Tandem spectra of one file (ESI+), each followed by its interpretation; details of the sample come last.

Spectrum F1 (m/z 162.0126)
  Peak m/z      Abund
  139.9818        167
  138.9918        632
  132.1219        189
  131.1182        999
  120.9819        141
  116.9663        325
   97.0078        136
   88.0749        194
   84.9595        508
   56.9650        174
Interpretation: Likely inorganic or metal-containing ion. This scan alone may not settle the call. (p = 0.69). Eluted at 5.2 min.

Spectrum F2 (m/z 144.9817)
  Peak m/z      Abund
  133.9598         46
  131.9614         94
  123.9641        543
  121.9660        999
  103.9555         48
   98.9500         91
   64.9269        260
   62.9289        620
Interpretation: Likely inorganic or metal-containing ion. (p = 0.80). Eluted at 12.8 min.

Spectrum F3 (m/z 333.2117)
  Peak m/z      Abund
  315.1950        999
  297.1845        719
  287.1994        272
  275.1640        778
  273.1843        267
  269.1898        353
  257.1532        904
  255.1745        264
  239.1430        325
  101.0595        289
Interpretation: Probably not a sample metabolite as such: calcium adduct ion, CaC16H37O2S+. (p = 0.55). Eluted at 9.8 min.

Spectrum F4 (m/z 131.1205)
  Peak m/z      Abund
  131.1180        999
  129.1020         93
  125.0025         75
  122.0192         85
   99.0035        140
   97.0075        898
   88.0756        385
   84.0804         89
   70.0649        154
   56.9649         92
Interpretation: Best ion formula, uncertain: C6H15N2O+. Eluted at 2.0 min.

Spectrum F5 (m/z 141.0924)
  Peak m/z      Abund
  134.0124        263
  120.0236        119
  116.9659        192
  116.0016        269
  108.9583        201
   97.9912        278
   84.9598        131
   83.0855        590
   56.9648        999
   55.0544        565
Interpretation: Best ion formula, uncertain: C8H13O2+. Much of the strong signal is not assigned to this ion. Eluted at 2.6 min.

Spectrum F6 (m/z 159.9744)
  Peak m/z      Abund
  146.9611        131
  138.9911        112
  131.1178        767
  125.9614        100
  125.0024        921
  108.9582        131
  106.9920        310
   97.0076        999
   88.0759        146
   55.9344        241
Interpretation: Probably not a sample metabolite as such: calcium adduct ion, CaC3H6NO2S+. (p = 0.53). Eluted at 4.6 min.

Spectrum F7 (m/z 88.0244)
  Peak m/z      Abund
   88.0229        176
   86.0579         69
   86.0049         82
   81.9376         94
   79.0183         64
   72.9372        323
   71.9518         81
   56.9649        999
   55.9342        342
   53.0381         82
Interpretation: Likely inorganic or metal-containing ion. (p = 0.80). Eluted at 1.9 min.

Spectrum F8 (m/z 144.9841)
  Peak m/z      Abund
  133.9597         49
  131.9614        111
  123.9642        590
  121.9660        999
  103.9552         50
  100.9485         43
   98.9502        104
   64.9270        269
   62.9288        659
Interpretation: Likely inorganic or metal-containing ion. (p = 0.80). Eluted at 12.8 min.

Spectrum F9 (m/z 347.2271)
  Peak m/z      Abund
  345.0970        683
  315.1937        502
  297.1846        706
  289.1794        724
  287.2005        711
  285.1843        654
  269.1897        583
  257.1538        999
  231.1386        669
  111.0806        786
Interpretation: Probably not a sample metabolite as such: calcium adduct ion, CaC17H39O2S+. (p = 0.50). Eluted at 11.6 min.

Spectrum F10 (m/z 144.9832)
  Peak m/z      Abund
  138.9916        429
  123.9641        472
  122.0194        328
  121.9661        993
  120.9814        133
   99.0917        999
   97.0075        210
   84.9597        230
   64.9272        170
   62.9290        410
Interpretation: Best ion formula, uncertain: C5H2N2NaS+. The call may need more than this one scan. Much of the strong signal is not assigned to this ion. Eluted at 3.3 min.

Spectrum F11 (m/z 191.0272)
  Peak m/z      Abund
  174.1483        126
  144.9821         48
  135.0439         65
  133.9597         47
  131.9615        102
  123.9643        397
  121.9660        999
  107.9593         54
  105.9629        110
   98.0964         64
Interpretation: Probably not a sample metabolite as such: calcium adduct ion, CaC5H13NO2S+. (p = 0.54). Eluted at 0.9 min.

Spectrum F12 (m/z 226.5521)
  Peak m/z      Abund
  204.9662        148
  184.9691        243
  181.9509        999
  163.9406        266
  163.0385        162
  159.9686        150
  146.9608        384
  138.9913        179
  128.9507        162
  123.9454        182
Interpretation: Likely inorganic or metal-containing ion. (p = 0.65). Eluted at 2.8 min.

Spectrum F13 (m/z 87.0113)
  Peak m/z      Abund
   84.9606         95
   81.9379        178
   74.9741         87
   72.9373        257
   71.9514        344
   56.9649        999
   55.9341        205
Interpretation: Likely inorganic or metal-containing ion. (p = 0.65). Eluted at 1.1 min.

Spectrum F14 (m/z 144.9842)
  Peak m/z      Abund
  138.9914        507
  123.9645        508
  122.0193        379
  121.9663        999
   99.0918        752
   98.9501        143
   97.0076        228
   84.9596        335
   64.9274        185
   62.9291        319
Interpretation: Best ion formula, uncertain: C5H2N2NaS+. The call may need more than this one scan. Much of the strong signal is not assigned to this ion. Eluted at 5.2 min.

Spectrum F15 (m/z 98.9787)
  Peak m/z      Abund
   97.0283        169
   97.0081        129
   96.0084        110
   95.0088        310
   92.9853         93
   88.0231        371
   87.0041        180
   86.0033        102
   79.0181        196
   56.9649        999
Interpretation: Likely inorganic or metal-containing ion. This scan alone may not settle the call. (p = 0.78). Eluted at 3.7 min.

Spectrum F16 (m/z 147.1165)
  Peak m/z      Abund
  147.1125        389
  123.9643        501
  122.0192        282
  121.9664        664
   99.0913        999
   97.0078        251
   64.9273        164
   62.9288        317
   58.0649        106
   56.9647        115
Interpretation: Best ion formula, uncertain: C11H15+. The call may need more than this one scan. Much of the strong signal is not assigned to this ion. Eluted at 3.6 min.

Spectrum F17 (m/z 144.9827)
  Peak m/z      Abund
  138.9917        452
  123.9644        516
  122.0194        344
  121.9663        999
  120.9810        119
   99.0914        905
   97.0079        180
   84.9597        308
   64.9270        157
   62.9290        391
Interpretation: Best ion formula, uncertain: C5H2N2NaS+. The call may need more than this one scan. Much of the strong signal is not assigned to this ion. Eluted at 1.9 min.

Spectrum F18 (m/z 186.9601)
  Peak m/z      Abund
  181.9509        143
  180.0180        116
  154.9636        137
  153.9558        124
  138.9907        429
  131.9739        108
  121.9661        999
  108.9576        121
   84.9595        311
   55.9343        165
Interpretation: Likely inorganic or metal-containing ion. (p = 0.65). Eluted at 2.0 min.

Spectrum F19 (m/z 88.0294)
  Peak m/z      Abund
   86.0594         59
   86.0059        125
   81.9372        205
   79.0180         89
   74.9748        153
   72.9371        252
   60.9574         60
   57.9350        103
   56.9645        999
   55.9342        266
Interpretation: Likely inorganic or metal-containing ion. This scan alone may not settle the call. (p = 0.61). Eluted at 1.3 min.

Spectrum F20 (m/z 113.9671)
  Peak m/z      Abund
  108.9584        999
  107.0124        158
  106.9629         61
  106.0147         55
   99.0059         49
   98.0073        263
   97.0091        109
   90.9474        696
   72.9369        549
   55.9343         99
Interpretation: Likely inorganic or metal-containing ion. This scan alone may not settle the call. (p = 0.77). Eluted at 16.0 min.

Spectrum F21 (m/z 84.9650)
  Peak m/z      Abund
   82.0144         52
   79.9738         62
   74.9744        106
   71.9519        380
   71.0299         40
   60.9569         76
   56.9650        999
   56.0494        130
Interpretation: Likely inorganic or metal-containing ion. (p = 0.80). Eluted at 4.9 min.

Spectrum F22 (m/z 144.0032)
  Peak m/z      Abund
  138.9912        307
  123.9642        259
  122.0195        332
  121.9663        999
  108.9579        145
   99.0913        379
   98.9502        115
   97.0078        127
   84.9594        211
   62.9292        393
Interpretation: Likely inorganic or metal-containing ion. This scan alone may not settle the call. (p = 0.75). Eluted at 2.5 min.

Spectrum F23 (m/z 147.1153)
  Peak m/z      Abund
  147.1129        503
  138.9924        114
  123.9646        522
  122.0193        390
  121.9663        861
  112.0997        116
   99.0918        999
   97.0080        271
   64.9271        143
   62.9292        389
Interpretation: Best ion formula, uncertain: C6H15N2O2+. Much of the strong signal is not assigned to this ion. Eluted at 5.0 min.

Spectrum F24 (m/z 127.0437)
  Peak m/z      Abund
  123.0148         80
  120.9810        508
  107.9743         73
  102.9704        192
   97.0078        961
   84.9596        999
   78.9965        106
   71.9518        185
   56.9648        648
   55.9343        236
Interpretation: Probably not a sample metabolite as such: calcium adduct ion, CaC5H11O+. (p = 0.81). Eluted at 2.3 min.

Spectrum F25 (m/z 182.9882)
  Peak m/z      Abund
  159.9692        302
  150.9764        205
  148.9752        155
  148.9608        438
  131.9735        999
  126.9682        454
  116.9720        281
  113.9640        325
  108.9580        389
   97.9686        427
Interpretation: Likely inorganic or metal-containing ion. (p = 0.80). Eluted at 14.3 min.

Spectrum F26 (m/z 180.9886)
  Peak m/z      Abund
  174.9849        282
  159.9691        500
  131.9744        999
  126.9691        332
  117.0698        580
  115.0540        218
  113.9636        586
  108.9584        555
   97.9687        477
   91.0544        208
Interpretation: Likely inorganic or metal-containing ion. (p = 0.65). Eluted at 1.2 min.

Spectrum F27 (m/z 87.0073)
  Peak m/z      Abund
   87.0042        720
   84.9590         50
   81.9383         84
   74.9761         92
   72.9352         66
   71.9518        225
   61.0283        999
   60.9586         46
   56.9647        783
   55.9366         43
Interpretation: Likely inorganic or metal-containing ion. (p = 0.65). Eluted at 4.2 min.

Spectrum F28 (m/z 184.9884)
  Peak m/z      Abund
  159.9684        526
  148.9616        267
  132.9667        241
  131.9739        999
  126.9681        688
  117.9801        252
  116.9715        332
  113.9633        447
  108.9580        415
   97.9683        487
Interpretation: Likely inorganic or metal-containing ion. (p = 0.80). Eluted at 14.2 min.

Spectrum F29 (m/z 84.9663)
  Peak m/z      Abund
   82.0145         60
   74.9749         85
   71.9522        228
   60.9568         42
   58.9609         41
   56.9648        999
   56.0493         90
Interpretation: Likely inorganic or metal-containing ion. (p = 0.80). Eluted at 5.0 min.

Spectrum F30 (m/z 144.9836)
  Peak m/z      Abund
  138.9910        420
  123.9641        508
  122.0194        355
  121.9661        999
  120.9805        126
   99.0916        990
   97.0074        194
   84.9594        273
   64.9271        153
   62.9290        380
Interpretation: Best ion formula, uncertain: C5H2N2NaS+. The call may need more than this one scan. Much of the strong signal is not assigned to this ion. Eluted at 4.4 min.

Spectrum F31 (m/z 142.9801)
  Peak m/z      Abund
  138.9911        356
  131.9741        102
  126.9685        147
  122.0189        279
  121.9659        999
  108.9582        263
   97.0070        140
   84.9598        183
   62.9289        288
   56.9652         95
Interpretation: Likely inorganic or metal-containing ion. (p = 0.65). Eluted at 0.9 min.

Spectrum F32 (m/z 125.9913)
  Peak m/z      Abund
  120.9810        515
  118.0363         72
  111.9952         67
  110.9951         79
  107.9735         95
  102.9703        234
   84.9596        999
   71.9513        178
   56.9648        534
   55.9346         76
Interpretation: Likely inorganic or metal-containing ion. (p = 0.80). Eluted at 4.9 min.

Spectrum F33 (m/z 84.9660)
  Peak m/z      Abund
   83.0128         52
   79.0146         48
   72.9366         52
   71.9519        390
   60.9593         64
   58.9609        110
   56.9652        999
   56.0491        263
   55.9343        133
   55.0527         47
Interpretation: Likely inorganic or metal-containing ion. (p = 0.80). Eluted at 2.5 min.

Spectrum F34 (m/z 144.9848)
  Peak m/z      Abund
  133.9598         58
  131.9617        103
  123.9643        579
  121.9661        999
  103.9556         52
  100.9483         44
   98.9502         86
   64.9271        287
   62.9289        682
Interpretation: Likely inorganic or metal-containing ion. (p = 0.80). Eluted at 12.1 min.

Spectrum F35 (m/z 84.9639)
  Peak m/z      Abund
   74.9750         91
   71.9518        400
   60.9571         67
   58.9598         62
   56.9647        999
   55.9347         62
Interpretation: Likely inorganic or metal-containing ion. (p = 0.80). Eluted at 4.6 min.

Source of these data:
Source: Psiadia dentata
Preparation in this study: Leaves dried, ASE extraction with ethyl acetate, fractionated into isohexane and methanol fractions; UHPLC-DAD-ESI-QTOF-MS/MS, positive mode, MS2 at 20 and 40 eV collision energy.
Method: MS/MS collision energy 20 eV, positive mode
Material: leaves
Study: LC-MS/MS analysis of Psiadia dentata from Reunion Island
Tags: Psiadia, dentata, Reunion
MassIVE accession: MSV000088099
